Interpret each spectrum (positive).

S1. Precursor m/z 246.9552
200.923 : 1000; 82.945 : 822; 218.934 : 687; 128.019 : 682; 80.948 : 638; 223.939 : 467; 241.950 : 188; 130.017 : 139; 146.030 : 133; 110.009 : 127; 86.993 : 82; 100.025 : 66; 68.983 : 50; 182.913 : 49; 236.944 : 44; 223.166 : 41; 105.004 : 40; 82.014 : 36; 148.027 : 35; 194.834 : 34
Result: Reads as inorganic or metal-containing ion. (p = 0.80). RT 37 s.

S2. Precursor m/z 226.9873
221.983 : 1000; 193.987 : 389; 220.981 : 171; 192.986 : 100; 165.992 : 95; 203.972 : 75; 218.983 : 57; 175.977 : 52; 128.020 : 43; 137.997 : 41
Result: Reads as inorganic or metal-containing ion. (p = 0.80). RT 34 s.

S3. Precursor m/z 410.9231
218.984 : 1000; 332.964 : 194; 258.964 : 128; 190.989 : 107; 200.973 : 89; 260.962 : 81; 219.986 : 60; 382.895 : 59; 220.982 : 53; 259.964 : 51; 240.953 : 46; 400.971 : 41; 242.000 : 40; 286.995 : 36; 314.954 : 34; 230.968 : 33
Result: Reads as inorganic or metal-containing ion. (p = 0.80). RT 34 s.

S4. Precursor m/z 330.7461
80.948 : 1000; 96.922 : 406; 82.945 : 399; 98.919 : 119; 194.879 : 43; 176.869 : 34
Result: Reads as inorganic or metal-containing ion. (p = 0.80). RT 39 s.

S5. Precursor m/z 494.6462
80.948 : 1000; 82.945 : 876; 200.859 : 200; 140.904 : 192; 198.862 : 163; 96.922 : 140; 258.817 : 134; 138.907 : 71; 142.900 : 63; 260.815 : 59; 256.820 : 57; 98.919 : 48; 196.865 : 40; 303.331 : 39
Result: Reads as inorganic or metal-containing ion. (p = 0.65). RT 39 s.

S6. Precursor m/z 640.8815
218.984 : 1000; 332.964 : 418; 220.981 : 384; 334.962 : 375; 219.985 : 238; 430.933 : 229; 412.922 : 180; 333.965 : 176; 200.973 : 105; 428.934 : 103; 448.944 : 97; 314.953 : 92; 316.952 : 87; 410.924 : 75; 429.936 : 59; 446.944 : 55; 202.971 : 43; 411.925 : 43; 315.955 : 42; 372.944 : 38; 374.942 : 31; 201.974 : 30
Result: Reads as inorganic or metal-containing ion. (p = 0.80). RT 33 s.

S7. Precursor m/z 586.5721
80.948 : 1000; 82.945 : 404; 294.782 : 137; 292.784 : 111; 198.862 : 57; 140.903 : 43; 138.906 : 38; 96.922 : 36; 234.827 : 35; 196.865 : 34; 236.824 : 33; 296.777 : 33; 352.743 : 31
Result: Reads as inorganic or metal-containing ion. (p = 0.80). RT 39 s.

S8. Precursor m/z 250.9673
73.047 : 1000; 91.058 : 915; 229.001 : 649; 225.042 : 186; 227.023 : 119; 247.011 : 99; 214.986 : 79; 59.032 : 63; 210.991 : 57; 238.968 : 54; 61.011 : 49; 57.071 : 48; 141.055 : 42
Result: Reads as metal adduct ion. (p = 0.92). RT 15 s.

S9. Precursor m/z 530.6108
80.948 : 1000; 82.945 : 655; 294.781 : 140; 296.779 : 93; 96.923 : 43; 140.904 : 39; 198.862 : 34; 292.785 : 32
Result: Reads as inorganic or metal-containing ion. (p = 0.80). RT 38 s.

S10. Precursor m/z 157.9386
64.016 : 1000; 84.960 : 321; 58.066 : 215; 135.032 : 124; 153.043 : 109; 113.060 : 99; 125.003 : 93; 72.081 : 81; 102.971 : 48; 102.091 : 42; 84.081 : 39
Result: No confident formula. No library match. RT 40 s.

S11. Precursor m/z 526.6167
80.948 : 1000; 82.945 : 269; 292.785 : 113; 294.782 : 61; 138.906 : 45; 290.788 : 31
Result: Reads as inorganic or metal-containing ion. (p = 0.80). RT 37 s.

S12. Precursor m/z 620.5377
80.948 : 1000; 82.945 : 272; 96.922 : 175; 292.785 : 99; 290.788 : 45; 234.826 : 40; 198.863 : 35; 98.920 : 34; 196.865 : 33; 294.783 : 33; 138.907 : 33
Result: Reads as inorganic or metal-containing ion. (p = 0.80). RT 40 s.

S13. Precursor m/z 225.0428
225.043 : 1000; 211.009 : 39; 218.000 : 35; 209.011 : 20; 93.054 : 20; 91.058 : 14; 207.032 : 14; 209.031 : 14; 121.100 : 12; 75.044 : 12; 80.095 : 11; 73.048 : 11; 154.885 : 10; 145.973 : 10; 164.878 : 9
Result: Losses from the precursor: H2O to 207.032. Fragments with one fitting formula: 75.044 C3H7O2+. No confident formula. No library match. RT 4 s.

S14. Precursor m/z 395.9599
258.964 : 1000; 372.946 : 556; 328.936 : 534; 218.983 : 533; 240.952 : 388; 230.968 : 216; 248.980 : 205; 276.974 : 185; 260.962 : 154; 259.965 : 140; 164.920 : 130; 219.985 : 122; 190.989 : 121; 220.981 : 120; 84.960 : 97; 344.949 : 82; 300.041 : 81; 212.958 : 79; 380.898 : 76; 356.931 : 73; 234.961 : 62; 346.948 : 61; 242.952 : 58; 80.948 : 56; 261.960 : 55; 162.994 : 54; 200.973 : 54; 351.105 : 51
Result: Reads as inorganic or metal-containing ion. (p = 0.80). RT 34 s.

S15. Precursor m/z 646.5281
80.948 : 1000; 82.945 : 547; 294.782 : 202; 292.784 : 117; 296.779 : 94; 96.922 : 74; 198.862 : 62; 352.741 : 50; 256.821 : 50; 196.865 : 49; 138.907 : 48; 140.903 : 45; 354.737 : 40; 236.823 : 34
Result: Reads as inorganic or metal-containing ion. (p = 0.80). RT 38 s.

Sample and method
Source given for the study: environmental samples
Instrument: Q Exactive HF
Preparation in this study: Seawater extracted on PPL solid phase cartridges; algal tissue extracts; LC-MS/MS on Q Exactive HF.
Run details: setting: kelp forest site 2; material: seawater dissolved organic matter; water position: Mid_water; extract: PPL solid phase extraction
Dataset: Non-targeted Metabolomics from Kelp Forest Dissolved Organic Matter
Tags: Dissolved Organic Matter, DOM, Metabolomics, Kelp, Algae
